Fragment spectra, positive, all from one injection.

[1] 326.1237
- 326.1245 | 1000 "C15H20NO7+ precursor"
- 308.1501 | 542
- 308.1138 | 996 "C15H18NO6+ (loss of H2O)"
- 294.1352 | 317
- 294.0978 | 456 "C14H16NO6+ (loss of CH4O)"
- 293.1144 | 282
- 290.1035 | 280 "C15H16NO5+ (loss of 2 H2O)"
- 280.1556 | 318
- 280.1193 | 468 "C14H18NO5+ (loss of CH2O2)"
- 276.1215 | 294
- 276.0872 | 409 "C14H14NO5+ (loss of CH6O2)"
- 266.1395 | 251
- 266.1012 | 401
- 262.1087 | 390 "C14H16NO4+ (loss of CH2O2 + H2O)"
- 248.1276 | 291
- 248.0913 | 480
- 234.1113 | 342
- 220.0957 | 328
- 203.1056 | 345
- 203.0713 | 250 "C12H11O3+"
- 201.0918 | 263 "C13H13O2+"
- 191.1060 | 324
- 177.0901 | 352
- 175.1115 | 334 "C12H15O+"
- 175.0760 | 259 "C11H11O2+"
- 173.0961 | 309 "C12H13O+"
- 161.0963 | 335 "C11H13O+"
- 135.0801 | 291 "C9H11O+"
- 133.1016 | 291
- 124.0760 | 311 "C7H10NO+"
- 121.0654 | 252 "C8H9O+"
- 119.0858 | 312 "C9H11+"
- 107.0859 | 274 "C8H11+"
- 105.0706 | 257 "C8H9+"
- 95.0865 | 259 "C7H11+"
- 89.0606 | 267 "C4H9O2+"
-> C15H20NO7+; most likely C15H19NO7 as [M+H]+. No structure assigned. Observed at 4.7 min.

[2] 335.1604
- 335.1594 | 1000 "C17H23N2O5+ precursor"
- 318.2072 | 132
- 318.1711 | 103
- 318.1343 | 187 "C17H20NO5+ (loss of NH3)"
- 317.1453 | 200
- 317.1088 | 138
- 304.1197 | 80 "C16H18NO5+ (loss of CH5N)"
- 303.1338 | 262
- 303.0950 | 94
- 290.1401 | 107 "C16H20NO4+ (loss of CH3NO)"
- 290.1041 | 72 "C15H16NO5+ (loss of C2H7N)"
- 289.1112 | 119
- 276.1255 | 78
- 275.1354 | 125
- 271.1340 | 71
- 258.1139 | 82 "C15H16NO3+ (loss of C2H7NO2)"
- 257.1197 | 80
- 244.0985 | 77 "C14H14NO3+ (loss of C3H9NO2)"
- 243.1032 | 83 "C15H15O3+ (loss of C2H8N2O2)"
- 229.1226 | 96 "C15H17O2+"
- 215.1044 | 107
- 213.0911 | 72 "C14H13O2+"
- 203.1072 | 73 "C13H15O2+"
- 201.0898 | 120
- 187.1115 | 73 "C13H15O+"
- 185.0949 | 108
- 173.0960 | 87 "C12H13O+"
- 171.1170 | 87 "C13H15+"
- 159.0809 | 91 "C11H11O+"
- 157.1015 | 91 "C12H13+"
- 143.0855 | 93 "C11H11+"
- 135.0803 | 73 "C9H11O+"
- 119.0859 | 91 "C9H11+"
- 109.0651 | 91 "C7H9O+"
- 107.0859 | 96 "C8H11+"
- 93.0705 | 86 "C7H9+"
-> Best ion formula, uncertain: C17H23N2O5+. Observed at 4.7 min.

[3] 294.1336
- 294.1336 | 1000 "C15H20NO5+ precursor"
- 276.1598 | 140
- 276.1234 | 461 "C15H18NO4+ (loss of H2O)"
- 276.0876 | 154
- 275.1372 | 133
- 263.1026 | 205
- 262.1073 | 369 "C14H16NO4+ (loss of CH4O)"
- 258.1129 | 158 "C15H16NO3+ (loss of 2 H2O)"
- 248.1278 | 258
- 234.1120 | 244
- 234.0772 | 104 "C12H12NO4+ (loss of C3H8O)"
- 231.1019 | 107 "C14H15O3+ (loss of CH5NO2)"
- 230.1186 | 114 "C14H16NO2+ (loss of CH2O2 + H2O)"
- 220.0970 | 104 "C12H14NO3+ (loss of C3H6O2)"
- 217.0843 | 120
- 206.1174 | 124 "C12H16NO2+ (loss of C3H4O3)"
- 203.1071 | 152 "C13H15O2+ (loss of C2H5NO3)"
- 202.1228 | 137 "C13H16NO+ (loss of C2H4O4)"
- 202.0867 | 120 "C12H12NO2+ (loss of C3H8O3)"
- 189.0898 | 120
- 188.1066 | 124
- 187.1122 | 129 "C13H15O+"
- 177.0911 | 108 "C11H13O2+"
- 173.0963 | 104 "C12H13O+"
- 161.0962 | 123 "C11H13O+"
- 159.1173 | 111 "C12H15+"
- 159.0806 | 115 "C11H11O+"
- 150.0916 | 156 "C9H12NO+"
- 147.0807 | 142 "C10H11O+"
- 145.1015 | 104 "C11H13+"
- 138.0914 | 109 "C8H12NO+"
- 136.0758 | 112 "C8H10NO+"
- 133.1014 | 114
- 124.0758 | 165 "C7H10NO+"
- 121.0650 | 106 "C8H9O+"
- 119.0858 | 181 "C9H11+"
-> C15H20NO5+; most likely C15H19NO5 as [M+H]+. No structure assigned. Observed at 4.7 min.

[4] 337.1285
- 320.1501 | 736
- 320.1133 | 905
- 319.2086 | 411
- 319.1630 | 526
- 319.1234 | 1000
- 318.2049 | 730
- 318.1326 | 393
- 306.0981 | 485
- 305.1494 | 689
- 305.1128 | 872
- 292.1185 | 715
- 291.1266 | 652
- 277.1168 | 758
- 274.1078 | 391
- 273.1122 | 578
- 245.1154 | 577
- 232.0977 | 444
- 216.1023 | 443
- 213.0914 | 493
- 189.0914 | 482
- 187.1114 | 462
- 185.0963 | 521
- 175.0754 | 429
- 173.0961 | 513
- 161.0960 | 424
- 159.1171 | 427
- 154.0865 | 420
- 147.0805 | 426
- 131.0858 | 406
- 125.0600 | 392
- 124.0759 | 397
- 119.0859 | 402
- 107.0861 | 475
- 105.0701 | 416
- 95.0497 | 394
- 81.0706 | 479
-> Best ion formula, uncertain: C17H21O7+. Observed at 4.7 min.

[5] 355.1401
- 338.1588 | 578
- 338.1198 | 874
- 337.1303 | 963 "C17H21O7+ (loss of H2O)"
- 336.1454 | 614
- 324.1083 | 577
- 323.1238 | 927
- 319.1185 | 657 "C17H19O6+ (loss of 2 H2O)"
- 310.1290 | 650
- 294.1707 | 908
- 291.1241 | 616 "C16H19O5+ (loss of CH2O2 + H2O)"
- 278.1031 | 641
- 259.0967 | 695 "C15H15O4+ (loss of C2H8O4)"
- 231.1022 | 716 "C14H15O3+"
- 217.0848 | 702
- 203.1072 | 735 "C13H15O2+"
- 189.0911 | 1000 "C12H13O2+"
- 187.1124 | 573 "C13H15O+"
- 185.0965 | 599 "C13H13O+"
- 173.0960 | 620 "C12H13O+"
- 161.0964 | 588 "C11H13O+"
- 159.0806 | 571 "C11H11O+"
- 147.0808 | 549 "C10H11O+"
- 145.1014 | 528 "C11H13+"
- 121.0653 | 540 "C8H9O+"
- 119.0857 | 691 "C9H11+"
- 117.0548 | 810 "C5H9O3+"
- 111.0445 | 573 "C6H7O2+"
- 109.0653 | 595 "C7H9O+"
- 107.0859 | 670 "C8H11+"
- 102.0555 | 594
- 99.0447 | 584 "C5H7O2+"
- 95.0860 | 639 "C7H11+"
- 95.0498 | 554 "C6H7O+"
- 93.0704 | 544 "C7H9+"
- 83.0498 | 610 "C5H7O+"
- 69.0343 | 569 "C4H5O+"
-> C17H23O8+; most likely C17H22O8 as [M+H]+. No structure assigned. Observed at 4.7 min.

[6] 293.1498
- 293.1494 | 1000 "C15H21N2O4+ precursor"
- 276.1233 | 281 "C15H18NO4+ (loss of NH3)"
- 276.0879 | 70
- 275.1375 | 144
- 275.1021 | 88
- 262.1064 | 145
- 261.1575 | 80
- 261.1236 | 160 "C14H17N2O3+ (loss of CH4O)"
- 258.1131 | 69 "C15H16NO3+ (loss of H2O + NH3)"
- 248.1275 | 192
- 247.1429 | 84
- 247.0938 | 85
- 234.1123 | 83 "C13H16NO3+ (loss of C2H5NO)"
- 233.1185 | 67 "C14H17O3+ (loss of CH4N2O)"
- 230.1170 | 87
- 220.0975 | 77 "C12H14NO3+ (loss of C3H7NO)"
- 216.1019 | 66 "C13H14NO2+ (loss of C2H7NO2)"
- 206.1176 | 66 "C12H16NO2+ (loss of C3H5NO2)"
- 202.1229 | 107 "C13H16NO+ (loss of C2H5NO3)"
- 201.0894 | 65
- 196.0972 | 114 "C10H14NO3+ (loss of C5H7NO)"
- 188.1069 | 87 "C12H14NO+"
- 187.1111 | 89
- 187.0750 | 70
- 178.0866 | 121 "C10H12NO2+"
- 173.0964 | 87 "C12H13O+"
- 164.0702 | 73 "C9H10NO2+"
- 161.0963 | 72 "C11H13O+"
- 159.0804 | 86 "C11H11O+"
- 145.1011 | 73 "C11H13+"
- 138.0917 | 70 "C8H12NO+"
- 136.0759 | 68 "C8H10NO+"
- 124.0761 | 89 "C7H10NO+"
- 119.0858 | 75 "C9H11+"
- 105.0705 | 83 "C8H9+"
- 98.0608 | 64 "C5H8NO+"
-> C15H21N2O4+; most likely C15H20N2O4 as [M+H]+. No structure assigned. Observed at 4.7 min.
Possible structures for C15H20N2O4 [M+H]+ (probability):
  Bripiodionen, CC(C)C1OC(=C2C(=O)C(CC(N)=O)N=C2O)C=CC1C 13%
  something else 87%

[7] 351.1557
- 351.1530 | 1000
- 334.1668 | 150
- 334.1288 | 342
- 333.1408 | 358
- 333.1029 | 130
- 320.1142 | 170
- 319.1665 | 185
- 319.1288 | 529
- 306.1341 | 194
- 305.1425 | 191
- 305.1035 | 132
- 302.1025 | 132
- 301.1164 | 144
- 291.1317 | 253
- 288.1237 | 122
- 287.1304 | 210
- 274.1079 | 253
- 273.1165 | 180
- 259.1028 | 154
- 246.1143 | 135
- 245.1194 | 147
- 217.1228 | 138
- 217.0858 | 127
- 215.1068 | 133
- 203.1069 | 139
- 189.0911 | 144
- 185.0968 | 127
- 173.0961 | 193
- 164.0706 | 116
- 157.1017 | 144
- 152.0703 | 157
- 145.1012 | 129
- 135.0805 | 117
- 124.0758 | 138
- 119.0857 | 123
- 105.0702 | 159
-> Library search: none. No confident formula. Mass differences fit NH3 to 334.1288, CH5N to 320.1142, CH3NO to 306.1341. Fragments with one fitting formula: 157.1017 C12H13+, 145.1012 C11H13+, 135.0805 C9H11O+, 124.0758 C7H10NO+, 119.0857 C9H11+, 105.0702 C8H9+. Observed at 4.7 min.

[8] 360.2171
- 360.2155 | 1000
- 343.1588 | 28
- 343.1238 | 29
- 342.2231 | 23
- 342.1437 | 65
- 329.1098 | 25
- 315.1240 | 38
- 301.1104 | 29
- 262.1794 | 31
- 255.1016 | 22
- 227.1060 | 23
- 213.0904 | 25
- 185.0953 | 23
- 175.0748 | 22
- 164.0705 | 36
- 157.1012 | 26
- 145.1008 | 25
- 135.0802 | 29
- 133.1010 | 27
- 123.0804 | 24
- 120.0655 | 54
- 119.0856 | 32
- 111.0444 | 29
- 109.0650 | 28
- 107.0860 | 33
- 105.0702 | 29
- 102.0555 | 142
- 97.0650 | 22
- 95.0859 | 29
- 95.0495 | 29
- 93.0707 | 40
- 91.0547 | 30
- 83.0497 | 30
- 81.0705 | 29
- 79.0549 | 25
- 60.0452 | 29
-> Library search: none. No confident formula. Fragments with one fitting formula: 157.1012 C12H13+, 120.0655 C4H10NO3+, 119.0856 C9H11+, 111.0444 C6H7O2+, 109.0650 C7H9O+, 107.0860 C8H11+, 105.0702 C8H9+, 102.0555 C4H8NO2+, 97.0650 C6H9O+, 95.0859 C7H11+, 95.0495 C6H7O+, 93.0707 C7H9+, 91.0547 C7H7+, 83.0497 C5H7O+, 81.0705 C6H9+, 79.0549 C6H7+. Commonly read as 91.0547 (benzyl or tropylium), though other structures fit. Observed at 4.7 min.

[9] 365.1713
- 365.1701 | 1000 "C18H25N2O6+ precursor"
- 348.1453 | 285 "C18H22NO6+ (loss of NH3)"
- 347.1634 | 286
- 347.1154 | 214
- 334.1303 | 141 "C17H20NO6+ (loss of CH5N)"
- 333.1443 | 262
- 333.1060 | 193
- 329.1431 | 100
- 320.1513 | 102 "C17H22NO5+ (loss of CH3NO)"
- 319.1191 | 139 "C17H19O6+ (loss of CH6N2)"
- 316.1192 | 100 "C17H18NO5+ (loss of CH7NO)"
- 305.1477 | 159
- 305.1083 | 115
- 302.1399 | 112 "C17H20NO4+ (loss of CH5NO2)"
- 301.1102 | 121
- 288.1240 | 122 "C16H18NO4+ (loss of C2H7NO2)"
- 273.1174 | 97
- 259.1336 | 117 "C16H19O3+"
- 259.0977 | 124 "C15H15O4+"
- 245.1174 | 116 "C15H17O3+"
- 231.1021 | 98 "C14H15O3+"
- 227.1072 | 114 "C15H15O2+"
- 217.0859 | 105 "C13H13O3+"
- 215.1074 | 155 "C14H15O2+"
- 213.0910 | 107 "C14H13O2+"
- 199.1123 | 98 "C14H15O+"
- 189.0913 | 119 "C12H13O2+"
- 185.0961 | 103 "C13H13O+"
- 175.0755 | 100 "C11H11O2+"
- 173.0959 | 148 "C12H13O+"
- 159.1155 | 116
- 157.1012 | 119 "C12H13+"
- 145.1013 | 99 "C11H13+"
- 120.0812 | 144 "C8H10N+"
- 119.0860 | 108 "C9H11+"
- 86.0971 | 105 "C5H12N+"
-> C18H25N2O6+; most likely C18H21NO6 as [M+NH4]+. No structure assigned. Observed at 4.7 min.

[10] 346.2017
- 346.2013 | 1000 "C20H28NO4+ precursor"
- 329.1425 | 32
- 328.1914 | 26 "C20H26NO3+ (loss of H2O)"
- 328.1262 | 24
- 315.1332 | 28
- 301.1455 | 26 "C18H21O4+ (loss of C2H7N)"
- 301.1104 | 25
- 287.1338 | 26
- 282.0532 | 34
- 263.0740 | 32
- 255.1381 | 29 "C17H19O2+ (loss of C3H9NO2)"
- 242.1749 | 70 "C13H24NO3+"
- 241.1230 | 32 "C16H17O2+"
- 233.1497 | 31
- 213.1278 | 24 "C15H17O+"
- 213.0914 | 28 "C14H13O2+"
- 201.0919 | 24 "C13H13O2+"
- 199.1117 | 25 "C14H15O+"
- 197.0963 | 30 "C14H13O+"
- 185.0966 | 27 "C13H13O+"
- 173.1288 | 59
- 173.0962 | 33 "C12H13O+"
- 159.0803 | 27 "C11H11O+"
- 157.1015 | 25 "C12H13+"
- 146.1175 | 41 "C7H16NO2+"
- 137.0599 | 24 "C8H9O2+"
- 121.0653 | 25 "C8H9O+"
- 110.0970 | 29 "C7H12N+"
- 109.0652 | 28 "C7H9O+"
- 99.0446 | 26 "C5H7O2+"
- 96.0814 | 27 "C6H10N+"
- 95.0498 | 24 "C6H7O+"
- 93.0704 | 28 "C7H9+"
- 86.0972 | 109 "C5H12N+"
- 84.0815 | 27 "C5H10N+"
- 69.0345 | 28 "C4H5O+"
-> Best ion formula, uncertain: C20H28NO4+. Observed at 4.7 min.

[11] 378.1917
- 378.1903 | 1000 "C20H28NO6+ precursor"
- 361.1748 | 102
- 361.1340 | 188
- 360.1865 | 145
- 360.1407 | 131
- 359.1583 | 71
- 347.1610 | 181
- 347.1223 | 156
- 346.1350 | 109
- 333.1373 | 111
- 332.1508 | 126 "C18H22NO5+ (loss of C2H6O)"
- 319.1259 | 73
- 318.1702 | 157 "C18H24NO4+ (loss of C2H4O2)"
- 315.1258 | 91
- 314.1383 | 74
- 300.1248 | 98 "C17H18NO4+ (loss of C3H10O2)"
- 287.1314 | 80 "C20H17NO+•"
- 255.1022 | 78
- 239.1077 | 67
- 231.1013 | 88 "C14H15O3+"
- 229.0859 | 82 "C14H13O3+"
- 227.1065 | 94 "C15H15O2+"
- 217.0862 | 70 "C13H13O3+"
- 215.1067 | 79 "C14H15O2+"
- 213.0908 | 85 "C14H13O2+"
- 201.0911 | 81 "C13H13O2+"
- 197.0964 | 83 "C14H13O+"
- 185.0960 | 109 "C13H13O+"
- 173.0962 | 71 "C12H13O+"
- 145.1014 | 78 "C11H13+"
- 124.0762 | 72 "C7H10NO+"
- 123.0807 | 81
- 109.0653 | 80 "C7H9O+"
- 105.0702 | 83 "C8H9+"
- 86.0971 | 122 "C5H12N+"
- 72.0816 | 75 "C4H10N+"
-> Best ion formula, uncertain: C20H28NO6+. Observed at 4.8 min.

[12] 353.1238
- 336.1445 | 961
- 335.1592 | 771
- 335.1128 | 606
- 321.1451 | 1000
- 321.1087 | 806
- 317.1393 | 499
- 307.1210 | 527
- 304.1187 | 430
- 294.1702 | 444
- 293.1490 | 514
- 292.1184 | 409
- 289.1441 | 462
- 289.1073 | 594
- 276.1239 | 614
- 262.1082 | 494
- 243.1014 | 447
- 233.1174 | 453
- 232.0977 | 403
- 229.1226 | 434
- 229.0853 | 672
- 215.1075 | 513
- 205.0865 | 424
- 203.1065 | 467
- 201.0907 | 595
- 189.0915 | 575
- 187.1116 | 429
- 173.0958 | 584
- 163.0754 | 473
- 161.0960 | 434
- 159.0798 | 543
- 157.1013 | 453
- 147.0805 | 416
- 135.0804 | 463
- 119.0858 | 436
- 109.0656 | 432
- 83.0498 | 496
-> C17H21O8+; most likely C17H20O8 as [M+H]+. No structure assigned. Observed at 4.8 min.

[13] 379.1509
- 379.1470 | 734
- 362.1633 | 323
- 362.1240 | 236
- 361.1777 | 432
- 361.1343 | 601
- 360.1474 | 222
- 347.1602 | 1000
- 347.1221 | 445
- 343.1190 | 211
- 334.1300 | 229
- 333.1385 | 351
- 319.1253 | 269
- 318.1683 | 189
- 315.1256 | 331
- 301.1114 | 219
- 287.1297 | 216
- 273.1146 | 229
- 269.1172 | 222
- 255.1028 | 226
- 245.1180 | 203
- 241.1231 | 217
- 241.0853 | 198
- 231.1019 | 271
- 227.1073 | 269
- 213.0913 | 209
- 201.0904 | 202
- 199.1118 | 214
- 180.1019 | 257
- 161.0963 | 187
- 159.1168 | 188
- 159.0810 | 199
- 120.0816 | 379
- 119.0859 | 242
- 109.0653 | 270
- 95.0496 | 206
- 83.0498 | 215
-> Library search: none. No confident formula. Mass differences fit CH3NO to 334.1300. Fragments with one fitting formula: 159.1168 C12H15+, 120.0816 C8H10N+, 119.0859 C9H11+, 109.0653 C7H9O+, 95.0496 C6H7O+, 83.0498 C5H7O+. Commonly read as 120.0816 (phenylalanine immonium), though other structures fit. Observed at 4.8 min.

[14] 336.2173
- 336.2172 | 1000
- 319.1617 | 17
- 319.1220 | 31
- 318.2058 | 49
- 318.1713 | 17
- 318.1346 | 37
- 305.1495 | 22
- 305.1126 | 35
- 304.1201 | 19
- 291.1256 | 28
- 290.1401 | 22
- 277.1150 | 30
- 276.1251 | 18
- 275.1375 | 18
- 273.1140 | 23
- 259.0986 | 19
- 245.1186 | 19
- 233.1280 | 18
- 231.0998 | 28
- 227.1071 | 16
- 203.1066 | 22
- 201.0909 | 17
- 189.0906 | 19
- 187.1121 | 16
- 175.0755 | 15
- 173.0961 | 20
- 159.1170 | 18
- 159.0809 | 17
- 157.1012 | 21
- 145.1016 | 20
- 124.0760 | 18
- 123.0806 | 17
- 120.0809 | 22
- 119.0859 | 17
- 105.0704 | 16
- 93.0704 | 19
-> Best ion formula, uncertain: C19H30NO4+. Observed at 4.8 min.

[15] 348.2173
- 348.2173 | 1000 "C20H30NO4+ precursor"
- 331.1667 | 26
- 331.1219 | 40
- 330.1716 | 19
- 330.1331 | 33
- 317.1499 | 26
- 317.1127 | 35
- 316.1900 | 29
- 304.1916 | 18 "C18H26NO3+ (loss of C2H4O)"
- 303.1270 | 30
- 299.1019 | 15
- 289.1147 | 28
- 285.1140 | 20
- 272.2011 | 18 "C18H26NO+ (loss of C2H4O3)"
- 257.1183 | 21
- 243.1001 | 25
- 229.1233 | 17 "C15H17O2+"
- 215.1073 | 19 "C14H15O2+"
- 211.1118 | 17
- 201.0912 | 17 "C13H13O2+"
- 197.0967 | 16
- 187.1121 | 15 "C13H15O+"
- 185.0961 | 17 "C13H13O+"
- 173.0966 | 20 "C12H13O+"
- 171.1170 | 20 "C13H15+"
- 169.0862 | 16 "C9H13O3+"
- 163.0755 | 16 "C10H11O2+"
- 161.0964 | 16 "C11H13O+"
- 157.1015 | 16 "C12H13+"
- 145.1016 | 19 "C11H13+"
- 131.0857 | 19 "C10H11+"
- 123.0806 | 20
- 119.0857 | 16 "C9H11+"
- 109.0652 | 19 "C7H9O+"
- 105.0704 | 17 "C8H9+"
- 93.0705 | 15 "C7H9+"
-> Best ion formula, uncertain: C20H30NO4+. Observed at 4.8 min.

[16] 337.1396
- 337.1381 | 1000 "C16H21N2O6+ precursor"
- 320.1507 | 263
- 320.1139 | 289 "C16H18NO6+ (loss of NH3)"
- 319.1617 | 145
- 319.1244 | 288
- 318.2057 | 186
- 318.1327 | 163
- 305.1502 | 162
- 305.1129 | 243
- 292.1194 | 166 "C15H18NO5+ (loss of CH3NO)"
- 291.1240 | 186
- 277.1153 | 228
- 276.1242 | 152 "C15H18NO4+ (loss of CH3NO2)"
- 274.1086 | 134 "C15H16NO4+ (loss of CH5NO2)"
- 273.1138 | 159
- 260.1298 | 140 "C15H18NO3+ (loss of CH3NO3)"
- 260.0902 | 173
- 245.1147 | 218 "C10H17N2O5+ (loss of C6H4O)"
- 232.0981 | 122 "C13H14NO3+"
- 231.0997 | 199
- 213.0913 | 185 "C14H13O2+"
- 203.1075 | 151 "C13H15O2+"
- 189.0912 | 186 "C12H13O2+"
- 185.0967 | 135 "C13H13O+"
- 175.1122 | 133 "C12H15O+"
- 173.0961 | 163 "C12H13O+"
- 171.1175 | 140 "C13H15+"
- 161.0965 | 125 "C11H13O+"
- 159.1174 | 119 "C12H15+"
- 159.0808 | 122 "C11H11O+"
- 157.1018 | 141 "C12H13+"
- 145.1015 | 134 "C11H13+"
- 143.0858 | 125 "C11H11+"
- 124.0760 | 158 "C7H10NO+"
- 120.0813 | 120 "C8H10N+"
- 119.0861 | 146 "C9H11+"
-> Best ion formula, uncertain: C16H21N2O6+. Observed at 4.8 min.

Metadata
Source given for the study: environmental samples
Study design: Interlaboratory comparison of LC-MS/MS analysis of marine dissolved organic matter (PPL solid-phase extracted) and algae extracts. Several labs analysed the same sample set: seawater DOM (M), algae extract (A) and algae-DOM mixtures (A5M, A15M, A45M).
Extract: PPL solid-phase extraction
Method: laboratory 12
Material: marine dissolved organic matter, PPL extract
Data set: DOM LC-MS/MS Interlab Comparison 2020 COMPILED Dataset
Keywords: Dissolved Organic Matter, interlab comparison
